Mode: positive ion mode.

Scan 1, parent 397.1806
[70.0656, 54] <C4H8N+>, [84.0810, 38], [91.8895, 34], [134.0965, 37], [148.0760, 112] <C9H10NO+>,
[176.1072, 85] <C11H14NO+>, [192.1389, 40] <C12H18NO+>, [216.1382, 73] <C14H18NO+>, [234.1488, 999] <C14H20NO2+>, [235.1519, 154],
[302.7651, 31], [357.2619, 30]
Ion formula probably C19H29N2O5S+. It comes off at 181 s.

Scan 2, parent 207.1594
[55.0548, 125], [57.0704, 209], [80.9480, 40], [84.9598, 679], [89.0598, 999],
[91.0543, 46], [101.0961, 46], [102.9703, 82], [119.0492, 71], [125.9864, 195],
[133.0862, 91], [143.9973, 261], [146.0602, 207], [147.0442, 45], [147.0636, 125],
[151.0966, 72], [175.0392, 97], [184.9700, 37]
Likely Triethylene glycol monobutyl ether, CCCCOCCOCCOCCO (C10H22O4, [M+H]+). Much of the strong signal is not assigned to this ion. It comes off at 182 s.

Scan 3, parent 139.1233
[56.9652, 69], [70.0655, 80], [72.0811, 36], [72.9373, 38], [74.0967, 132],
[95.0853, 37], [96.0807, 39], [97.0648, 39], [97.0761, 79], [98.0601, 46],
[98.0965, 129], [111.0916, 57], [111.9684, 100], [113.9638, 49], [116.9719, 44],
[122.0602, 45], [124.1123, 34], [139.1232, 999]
Ion formula probably C8H15N2+. This spectrum alone may not be enough to confirm it. It comes off at 183 s.

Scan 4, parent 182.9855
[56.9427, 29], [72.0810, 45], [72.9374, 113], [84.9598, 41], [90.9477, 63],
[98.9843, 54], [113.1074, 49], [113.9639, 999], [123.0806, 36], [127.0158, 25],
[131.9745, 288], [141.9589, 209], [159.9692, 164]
Reads as inorganic or metal-containing ion. It comes off at 184 s.

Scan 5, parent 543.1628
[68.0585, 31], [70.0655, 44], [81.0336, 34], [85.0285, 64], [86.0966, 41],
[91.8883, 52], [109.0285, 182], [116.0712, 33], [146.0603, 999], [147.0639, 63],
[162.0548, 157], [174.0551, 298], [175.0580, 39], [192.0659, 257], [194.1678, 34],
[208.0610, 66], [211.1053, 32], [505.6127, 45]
Fragments with one fitting formula: 109.0285 C6H5O2+, 85.0285 C4H5O2+. It comes off at 184 s.

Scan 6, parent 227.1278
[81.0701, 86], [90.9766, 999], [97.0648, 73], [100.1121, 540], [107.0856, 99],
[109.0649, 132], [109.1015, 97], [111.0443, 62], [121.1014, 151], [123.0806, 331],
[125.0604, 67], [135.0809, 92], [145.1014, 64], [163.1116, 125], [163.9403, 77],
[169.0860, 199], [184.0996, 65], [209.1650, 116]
Likely formula C12H18O4 ([M+H]+, ion C12H19O4+). Much of the strong signal is not assigned to this ion. It comes off at 187 s.

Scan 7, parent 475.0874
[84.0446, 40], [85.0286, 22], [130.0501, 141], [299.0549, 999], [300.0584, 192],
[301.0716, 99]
Neutral losses: C6H8O6 to 299.0549. Fragments with one fitting formula: 130.0501 C5H8NO3+. It comes off at 188 s.

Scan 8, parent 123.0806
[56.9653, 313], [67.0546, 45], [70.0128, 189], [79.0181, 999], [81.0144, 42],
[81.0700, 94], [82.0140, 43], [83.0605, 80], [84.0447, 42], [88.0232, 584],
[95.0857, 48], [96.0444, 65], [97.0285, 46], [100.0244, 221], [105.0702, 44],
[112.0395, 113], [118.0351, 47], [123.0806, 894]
Likely formula C8H10O ([M+H]+, ion C8H11O+). It comes off at 188 s.

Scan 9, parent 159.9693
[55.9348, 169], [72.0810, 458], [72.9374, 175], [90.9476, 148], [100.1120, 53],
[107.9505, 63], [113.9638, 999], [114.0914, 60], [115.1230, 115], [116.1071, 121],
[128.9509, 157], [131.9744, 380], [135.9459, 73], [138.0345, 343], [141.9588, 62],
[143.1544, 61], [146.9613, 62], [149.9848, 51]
Reads as inorganic or metal-containing ion. It comes off at 190 s.

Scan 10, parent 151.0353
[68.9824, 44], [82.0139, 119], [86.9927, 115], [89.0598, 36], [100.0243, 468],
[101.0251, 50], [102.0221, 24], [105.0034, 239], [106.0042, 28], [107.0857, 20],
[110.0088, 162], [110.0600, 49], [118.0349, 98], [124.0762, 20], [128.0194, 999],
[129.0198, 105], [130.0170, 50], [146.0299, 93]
Likely magnesium adduct ion: MgC5H7N2O2+. It comes off at 191 s.

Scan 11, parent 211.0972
[80.9480, 64], [88.0758, 44], [93.0700, 37], [95.0492, 39], [96.0808, 55],
[105.0336, 463] <C7H5O+ benzoyl>, [105.0700, 56] <C8H9+>, [106.0369, 62], [107.0855, 117] <C8H11+>, [123.0807, 36],
[126.1281, 41], [139.1233, 58], [141.1390, 88], [149.0598, 999] <C9H9O2+ (piece *CCOC(=O)c1ccccc1)>, [150.0632, 97],
[167.1542, 76], [175.1484, 39], [195.1230, 42]
Likely 2-(2-Hydroxyethoxy)ethyl benzoate, O=C(OCCOCCO)c1ccccc1 (C11H14O4, [M+H]+). Class: Benzene and substituted derivatives. This scan alone may not settle the call. It comes off at 192 s.
Possible structures for C11H14O4 [M+H]+ (probability): 2-(2-Hydroxyethoxy)ethyl benzoate, O=C(OCCOCCO)c1ccccc1, p=0.71 | something else, p=0.29

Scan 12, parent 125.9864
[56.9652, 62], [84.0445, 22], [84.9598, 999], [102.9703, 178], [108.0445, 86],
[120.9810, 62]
Likely calcium adduct ion: CaC3H4NO2+. It comes off at 192 s.

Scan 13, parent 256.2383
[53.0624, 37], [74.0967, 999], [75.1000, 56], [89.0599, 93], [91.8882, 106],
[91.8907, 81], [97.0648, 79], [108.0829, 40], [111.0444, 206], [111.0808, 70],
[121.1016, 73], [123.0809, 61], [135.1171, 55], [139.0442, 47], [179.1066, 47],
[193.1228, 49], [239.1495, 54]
Fragments with one fitting formula: 111.0808 C7H11O+, 97.0648 C6H9O+, 74.0967 C4H12N+. Tentative formulas, best first: C14H30N3O+ (score 0.17, explains 44%). It comes off at 193 s.

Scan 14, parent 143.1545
[70.0129, 51], [72.0810, 233] <C4H10N+ loss of C4H9N>, [79.0180, 290], [84.9598, 479], [85.0761, 91] <C4H9N2+ loss of C4H10>,
[86.0965, 36], [88.0232, 145], [98.0601, 34], [98.0965, 42] <C6H12N+ loss of C2H7N>, [100.1121, 697] <C6H14N+ loss of C2H5N>,
[101.1156, 34], [102.9703, 91], [114.1153, 999], [115.1186, 89], [120.0237, 161],
[120.9810, 31], [121.9664, 71], [143.1545, 136] <precursor>
Likely formula C8H18N2 ([M+H]+, ion C8H19N2+). It comes off at 194 s.

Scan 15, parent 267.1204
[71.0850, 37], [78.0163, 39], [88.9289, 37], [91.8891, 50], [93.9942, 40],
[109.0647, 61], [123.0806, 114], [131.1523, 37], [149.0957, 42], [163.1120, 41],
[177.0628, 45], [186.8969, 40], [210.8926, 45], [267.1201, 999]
The ion is C12H20NaO5+. This ion alone may not settle the call. It comes off at 194 s.

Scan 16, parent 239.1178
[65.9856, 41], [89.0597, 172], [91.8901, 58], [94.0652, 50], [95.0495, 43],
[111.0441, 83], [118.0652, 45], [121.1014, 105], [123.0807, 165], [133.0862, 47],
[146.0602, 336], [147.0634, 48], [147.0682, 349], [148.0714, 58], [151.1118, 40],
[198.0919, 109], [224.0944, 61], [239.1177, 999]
Likely calcium adduct ion: CaC9H19N4O+. It comes off at 195 s.

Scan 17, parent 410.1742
[72.0809, 67] <C4H10N+>, [84.0808, 121] <C5H10N+>, [86.0965, 72] <C5H12N+>, [91.8891, 149], [101.0595, 66] <C5H9O2+>,
[117.9986, 68], [123.0804, 72] <C8H11O+>, [145.0285, 392] <C9H5O2+>, [147.0441, 392] <C9H7O2+>, [148.0482, 76],
[177.0547, 999] <C10H9O3+>, [235.1442, 459] <C13H19N2O2+>, [265.1546, 144] <C14H21N2O3+>, [289.2464, 79], [329.0836, 72],
[331.0808, 285], [348.0287, 72], [362.1704, 70] <C18H24N3O5+ loss of CH4S>
Likely formula C19H27N3O5S ([M+H]+, ion C19H28N3O5S+). This scan alone may not settle the call. It comes off at 195 s.

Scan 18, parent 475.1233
[70.0655, 25], [85.0286, 24], [86.0967, 29], [89.0599, 21], [90.0821, 23],
[109.0654, 25], [118.0624, 23], [120.0813, 65], [130.0504, 71], [131.0497, 21],
[271.0600, 999] <C15H11O5+>, [272.0633, 212], [299.0913, 605] <C17H15O5+>, [300.0943, 115], [388.6648, 27]
Likely formula C23H22O11 ([M+H]+, ion C23H23O11+). It comes off at 196 s.
Possible structures for C23H22O11 [M+H]+ (probability): CCOc1ccc(-c2cc(=O)c3c(O)cc(OC4OC(C(=O)O)C(O)C(O)C4O)cc3o2)cc1 (in silico), p=0.09 | CCOc1cc(O)c2c(=O)cc(-c3ccc(OC4OC(C(=O)O)C(O)C(O)C4O)cc3)oc2c1 (in silico), p=0.08 | something else, p=0.83

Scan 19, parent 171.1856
[72.0446, 37], [72.0810, 82] <C4H10N+ loss of C6H13N>, [86.0965, 60] <C5H12N+ loss of C5H11N>, [88.9526, 48], [89.0709, 48],
[100.1121, 999] <C6H14N+ loss of C4H9N>, [101.1155, 61], [111.0805, 26], [113.1074, 113] <C6H13N2+ loss of C4H10>, [128.1436, 42] <C8H18N+ loss of C2H5N>,
[130.9666, 21], [142.1466, 462], [143.1499, 36], [148.9769, 38], [171.1855, 101] <precursor>
Likely formula C10H22N2 ([M+H]+, ion C10H23N2+). It comes off at 196 s.
Possible structures for C10H22N2 [M+H]+ (probability): N,N,N',N'-tetraethylethene-1,2-diamine, CCN(C=CN(CC)CC)CC, p=0.17 | something else, p=0.83

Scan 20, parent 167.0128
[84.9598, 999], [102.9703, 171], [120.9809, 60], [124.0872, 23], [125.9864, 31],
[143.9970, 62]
Reads as inorganic or metal-containing ion. It comes off at 197 s.

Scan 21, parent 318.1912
[55.0547, 84] <C4H7+>, [81.0700, 91] <C6H9+>, [95.0491, 89] <C6H7O+>, [95.0857, 301] <C7H11+>, [97.0649, 618] <C6H9O+>,
[99.0441, 999] <C5H7O2+>, [99.0804, 388] <C6H11O+>, [100.0474, 84], [101.0598, 273] <C5H9O2+>, [109.1013, 92] <C8H13+>,
[113.0598, 107] <C6H9O2+>, [115.0756, 164] <C6H11O2+>, [121.1015, 114] <C9H13+>, [123.0805, 147] <C8H11O+>, [125.0598, 82] <C7H9O2+>,
[127.0756, 80] <C7H11O2+>, [157.0861, 323] <C8H13O3+>, [277.0466, 111]
Likely formula C15H24O6 ([M+NH4]+, ion C15H28NO6+). This scan alone may not settle the call. It comes off at 200 s.

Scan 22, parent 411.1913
[72.0810, 38], [89.1073, 40] <C4H13N2+>, [145.0286, 236] <C9H5O2+>, [146.0320, 24], [147.0442, 376] <C9H7O2+ coumaroyl acylium>,
[148.0476, 43], [177.0548, 999] <C10H9O3+ feruloyl acylium>, [178.0581, 106], [218.1175, 70] <C13H16NO2+ (piece *CCCCNC(=O)C=Cc1ccc(O)cc1)>, [235.1440, 245] <C13H19N2O2+ (piece *NCCCCNC(=O)C=Cc1ccc(O)cc1)>,
[236.1476, 40], [248.1279, 32], [265.1546, 191] <C14H21N2O3+>, [266.1580, 34]
Likely COc1cc(C=CC(=O)NCCCCNC(=O)C=Cc2ccc(O)cc2)ccc1O (C23H26N2O5, [M+H]+). It comes off at 200 s.
Possible structures for C23H26N2O5 [M+H]+ (probability): COc1cc(C=CC(=O)NCCCCNC(=O)C=Cc2ccc(O)cc2)ccc1O, p=0.72 | Coumaroyl feruloylputrescine, COc1cc(C=CC(=O)N(CCCCN)C(=O)C=Cc2ccc(O)cc2)ccc1O, p=0.04 | something else, p=0.24

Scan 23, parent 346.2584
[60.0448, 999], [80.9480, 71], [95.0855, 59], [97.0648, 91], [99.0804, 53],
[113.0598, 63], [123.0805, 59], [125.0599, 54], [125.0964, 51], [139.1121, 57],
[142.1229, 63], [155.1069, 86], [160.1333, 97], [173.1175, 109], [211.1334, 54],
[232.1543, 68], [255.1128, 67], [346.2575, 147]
Tentative formulas, best first: C18H36NO5+ (score 0.58, explains 87%). Under C18H36NO5+: peaks explained: 232.1543 C11H22NO4+, 173.1175 C9H17O3+, 160.1333 C8H18NO2+, 155.1069 C9H15O2+, 142.1229 C8H16NO+, 139.1121 C9H15O+, 125.0964 C8H13O+, 125.0599 C7H9O2+, 123.0805 C8H11O+, 113.0598 C6H9O2+, 99.0804 C6H11O+, 97.0648 C6H9O+, 95.0855 C7H11+, 60.0448 C2H6NO+. It comes off at 200 s.

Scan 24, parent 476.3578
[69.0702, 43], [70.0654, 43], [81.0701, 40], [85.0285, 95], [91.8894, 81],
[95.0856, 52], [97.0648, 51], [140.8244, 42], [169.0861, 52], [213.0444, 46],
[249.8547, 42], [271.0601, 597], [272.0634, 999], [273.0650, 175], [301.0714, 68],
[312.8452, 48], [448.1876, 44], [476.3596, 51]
Fragments with one fitting formula: 97.0648 C6H9O+, 95.0856 C7H11+, 85.0285 C4H5O2+. It comes off at 202 s.

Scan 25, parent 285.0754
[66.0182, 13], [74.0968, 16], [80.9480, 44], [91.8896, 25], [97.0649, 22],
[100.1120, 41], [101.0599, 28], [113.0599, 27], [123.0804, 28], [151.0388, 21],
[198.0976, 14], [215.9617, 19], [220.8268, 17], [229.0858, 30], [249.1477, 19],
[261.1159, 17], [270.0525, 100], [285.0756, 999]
Likely formula C16H12O5 ([M+H]+, ion C16H13O5+). It comes off at 205 s.

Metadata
Sample origin: Mus musculus
Instrument: Q Exactive
Run details: genotype: germ-free; material: feces; treatment: none (germ-free)
Title: Mono-Colonized GF Reporter Mice
